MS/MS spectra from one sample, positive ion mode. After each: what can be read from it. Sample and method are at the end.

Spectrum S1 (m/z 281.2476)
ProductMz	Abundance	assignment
81.0701	36	C6H9+
83.0860	100	C6H11+ (loss of C12H22O2)
95.0865	71	C7H11+ (loss of C11H22O2)
105.0705	33	C8H9+ (loss of C10H24O2)
109.1012	39	C8H13+ (loss of C10H20O2)
119.0867	41
133.0985	36
151.1131	33
245.2272	53	C18H29+ (loss of 2 H2O)
263.2349	54
A weak lead: FA 18:2, C18H32O2, [M+H]+. A better scan would help confirm this. Eluted at 4.8 min.

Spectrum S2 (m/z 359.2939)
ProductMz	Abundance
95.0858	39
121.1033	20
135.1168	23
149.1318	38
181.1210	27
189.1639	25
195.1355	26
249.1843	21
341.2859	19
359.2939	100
[M+H-H2O]+ of C24H40O3; a weak lead is Lithocholic acid, CC(CCC(=O)O)C1CCC2C3CCC4CC(O)CCC4(C)C3CCC12C or something close to it. Eluted at 5.1 min.

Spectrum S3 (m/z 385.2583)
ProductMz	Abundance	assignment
79.0551	16	C6H7+
83.0861	15	C6H11+
93.0696	19	C7H9+
107.0868	15
109.1018	21	C8H13+
121.1004	57	C9H13+
123.1145	14
149.1324	17	C11H17+
205.1953	100	C15H25+ (loss of C6H12O6)
385.2544	19	C21H37O6+ precursor
C21H37O6+; most likely C21H36O6 as [M+H]+. No structure assigned. Eluted at 5.2 min.

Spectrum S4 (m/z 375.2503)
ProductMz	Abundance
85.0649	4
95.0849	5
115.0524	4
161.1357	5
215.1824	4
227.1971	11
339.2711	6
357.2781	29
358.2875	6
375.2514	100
Tentative composition C21H36NaO4+. Another ion of the same compound would help confirm this. Eluted at 5.2 min.

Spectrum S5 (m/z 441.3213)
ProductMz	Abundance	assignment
89.0599	87
121.0641	100	C8H9O+
133.0865	97
165.0909	66	C10H13O2+
177.1106	24
209.1164	36	C12H17O3+
247.2044	32
291.2337	33
315.1809	77	C16H27O6+ (loss of C9H18)
439.2679	85
[M+H]+ of C25H44O6; a weak lead is CCCCCCC(C)(C)c1ccc(OCCOCCOCCOCCOCCO)cc1 or something close to it. Eluted at 5.1 min.
Possible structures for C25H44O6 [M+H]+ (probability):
CCCCCCC(C)(C)c1ccc(OCCOCCOCCOCCOCCO)cc1 (21%)
CCCCCCCCCc1ccc(OCCOCCOCCOCCOCCO)cc1 (12%)
other (67%)

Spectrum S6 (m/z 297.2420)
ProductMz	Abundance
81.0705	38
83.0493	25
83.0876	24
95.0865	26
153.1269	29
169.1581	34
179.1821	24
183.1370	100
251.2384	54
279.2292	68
C18H33O3+; most likely C18H32O3 as [M+H]+. No structure assigned. Eluted at 5.2 min.

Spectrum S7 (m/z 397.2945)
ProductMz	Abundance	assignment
85.1003	20	C6H13+
89.0611	64
121.0644	57	C8H9O+
133.0858	26
165.0903	28	C10H13O2+
177.1127	18
209.1139	26
227.1302	18
271.1539	100	C14H23O5+ (loss of C9H18)
291.2278	14
Tentative composition C23H41O5+. A better scan would help confirm this. Eluted at 5.2 min.

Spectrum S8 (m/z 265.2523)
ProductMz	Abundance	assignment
81.0709	26	C6H9+ (loss of C12H24O)
83.0854	18	C6H11+ (loss of C12H22O)
93.0706	14	C7H9+ (loss of C11H24O)
95.0855	16	C7H11+ (loss of C11H22O)
97.1015	23	C7H13+ (loss of C11H20O)
109.1014	14	C8H13+ (loss of C10H20O)
121.1022	10	C9H13+ (loss of C9H20O)
149.1318	9	C11H17+ (loss of C7H16O)
247.2399	44
265.2521	100	C18H33O+ precursor
The ion is C18H33O+. Likely class: Fatty Acyls. Eluted at 5.3 min.

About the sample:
Organism or sample type: Homo sapiens
Mass spectrometer: maXis
Method: maXis QTOF LC-MS
Title: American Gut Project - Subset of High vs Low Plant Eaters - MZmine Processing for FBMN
Keywords: Metabolomics, Feature Based Molecular Networking
